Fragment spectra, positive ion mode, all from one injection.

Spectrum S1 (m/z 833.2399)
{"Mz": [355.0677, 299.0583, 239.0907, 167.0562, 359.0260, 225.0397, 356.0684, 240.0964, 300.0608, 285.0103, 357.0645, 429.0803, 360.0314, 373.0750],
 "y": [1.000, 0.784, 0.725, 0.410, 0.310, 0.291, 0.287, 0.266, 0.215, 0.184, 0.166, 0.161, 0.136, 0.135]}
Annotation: Reads as siloxane background ion. This scan alone may not settle the call. RT 11.9 min.

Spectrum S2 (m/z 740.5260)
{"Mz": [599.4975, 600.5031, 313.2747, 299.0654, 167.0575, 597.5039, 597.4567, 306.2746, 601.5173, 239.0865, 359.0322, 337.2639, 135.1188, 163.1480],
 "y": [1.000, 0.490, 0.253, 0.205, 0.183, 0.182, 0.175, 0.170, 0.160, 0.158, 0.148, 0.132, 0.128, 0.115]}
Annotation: Best ion formula, uncertain: C41H75NO8P+. Class: Glycerophospholipids. RT 9.2 min.
Peaks:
601.5173: C39H69O4+ (C2H6NO4P lost)
597.4567: C38H61O5+ (C3H14NO3P lost)
313.2747: C19H37O3+
299.0654: C13H16O6P+
239.0865: C19H11+
163.1480: C12H19+

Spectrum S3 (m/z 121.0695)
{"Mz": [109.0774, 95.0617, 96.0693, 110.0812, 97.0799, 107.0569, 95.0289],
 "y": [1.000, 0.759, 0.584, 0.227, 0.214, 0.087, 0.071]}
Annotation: No confident match or formula. RT 1.9 min.

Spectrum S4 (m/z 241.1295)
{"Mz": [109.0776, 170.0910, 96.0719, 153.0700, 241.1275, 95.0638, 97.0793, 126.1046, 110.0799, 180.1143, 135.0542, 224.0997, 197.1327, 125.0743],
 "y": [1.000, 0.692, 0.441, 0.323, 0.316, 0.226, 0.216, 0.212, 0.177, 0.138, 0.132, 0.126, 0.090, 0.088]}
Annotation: Composition C10H17N4O3+; not identified further. This scan alone may not settle the call. Much of the strong signal is not assigned to this ion. RT 2.0 min.

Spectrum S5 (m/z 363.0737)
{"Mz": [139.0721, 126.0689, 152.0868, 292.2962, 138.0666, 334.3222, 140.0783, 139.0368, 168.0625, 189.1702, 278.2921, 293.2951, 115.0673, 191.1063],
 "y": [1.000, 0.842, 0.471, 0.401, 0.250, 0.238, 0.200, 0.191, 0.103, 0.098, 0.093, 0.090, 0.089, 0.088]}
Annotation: Composition C19H17NaO4P+; not identified further. Another ion of the same compound would help confirm this. RT 6.2 min.

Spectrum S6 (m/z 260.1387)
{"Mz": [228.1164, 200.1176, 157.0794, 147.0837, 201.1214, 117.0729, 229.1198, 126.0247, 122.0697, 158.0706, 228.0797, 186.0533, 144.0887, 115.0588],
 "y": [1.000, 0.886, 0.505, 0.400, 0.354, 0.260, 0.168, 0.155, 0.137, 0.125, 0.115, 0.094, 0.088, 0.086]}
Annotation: Precursor loses C2H4O2 to 200.1176. RT 3.9 min.

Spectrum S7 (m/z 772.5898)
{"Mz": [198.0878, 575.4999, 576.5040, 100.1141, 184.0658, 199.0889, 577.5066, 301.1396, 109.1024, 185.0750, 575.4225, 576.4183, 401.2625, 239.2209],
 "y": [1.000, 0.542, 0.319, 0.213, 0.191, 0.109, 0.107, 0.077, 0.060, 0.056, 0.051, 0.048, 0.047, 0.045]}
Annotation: Likely formula C43H82NO8P ([M+H]+, ion C43H83NO8P+). RT 6.8 min.
Peaks:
301.1396: C11H26O7P+
198.0878: C6H17NO4P+
109.1024: C8H13+

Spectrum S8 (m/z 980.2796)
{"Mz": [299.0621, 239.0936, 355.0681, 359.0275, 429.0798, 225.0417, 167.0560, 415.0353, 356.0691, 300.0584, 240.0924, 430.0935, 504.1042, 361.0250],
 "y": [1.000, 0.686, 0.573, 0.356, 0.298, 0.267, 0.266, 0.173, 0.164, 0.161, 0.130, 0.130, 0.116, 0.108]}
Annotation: Reads as siloxane background ion. RT 11.1 min.

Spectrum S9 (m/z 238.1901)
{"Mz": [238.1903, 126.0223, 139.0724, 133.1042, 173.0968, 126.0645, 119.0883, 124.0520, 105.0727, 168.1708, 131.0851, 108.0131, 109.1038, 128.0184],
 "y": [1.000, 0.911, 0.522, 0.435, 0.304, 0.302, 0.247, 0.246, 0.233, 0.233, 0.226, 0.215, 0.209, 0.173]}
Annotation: Unassigned. RT 4.6 min.

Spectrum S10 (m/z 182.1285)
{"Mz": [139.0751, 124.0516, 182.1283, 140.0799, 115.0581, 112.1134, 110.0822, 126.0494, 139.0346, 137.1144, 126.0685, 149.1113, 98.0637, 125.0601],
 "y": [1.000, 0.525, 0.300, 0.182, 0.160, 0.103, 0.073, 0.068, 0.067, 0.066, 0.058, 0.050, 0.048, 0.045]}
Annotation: Best ion formula, uncertain: C9H16N3O+. The call may need more than this one scan. RT 3.9 min.
Peaks:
182.1283: C9H16N3O+ (precursor)
124.0516: C5H6N3O+ (C4H10 lost)
112.1134: C7H14N+ (C2H2N2O lost)

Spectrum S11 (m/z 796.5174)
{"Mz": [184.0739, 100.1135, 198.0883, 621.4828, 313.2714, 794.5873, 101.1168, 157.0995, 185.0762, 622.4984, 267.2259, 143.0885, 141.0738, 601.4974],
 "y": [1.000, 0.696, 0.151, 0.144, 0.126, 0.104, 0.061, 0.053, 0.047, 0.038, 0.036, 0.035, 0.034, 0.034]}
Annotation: A weak lead: PE 38:6;O2, C43H74NO10P, [M+H]+. This scan alone may not settle the call. RT 7.9 min.
Peaks:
313.2714: C19H37O3+
198.0883: C6H17NO4P+
184.0739: C5H15NO4P+
100.1135: C6H14N+

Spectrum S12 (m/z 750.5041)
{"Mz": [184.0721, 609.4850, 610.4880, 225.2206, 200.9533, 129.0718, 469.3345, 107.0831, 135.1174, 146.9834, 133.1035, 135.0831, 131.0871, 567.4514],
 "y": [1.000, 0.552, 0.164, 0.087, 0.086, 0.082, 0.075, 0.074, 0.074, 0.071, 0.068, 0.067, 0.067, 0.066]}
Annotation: Best ion formula, uncertain: C42H73NO8P+. RT 8.7 min.
Peaks:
469.3345: C30H45O4+
225.2206: C15H29O+
184.0721: C5H15NO4P+
146.9834: C4H4O4P+
135.1174: C10H15+
131.0871: C10H11+

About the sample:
Source given for the study: animalia
Mass spectrometer: maXis
Preparation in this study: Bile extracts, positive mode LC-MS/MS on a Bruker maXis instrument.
Method: positive mode LC-MS/MS, maXis
Material: bile
Data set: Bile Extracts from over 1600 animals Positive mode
Keywords: Bile Acids, Animals, Bile Salts
Accession: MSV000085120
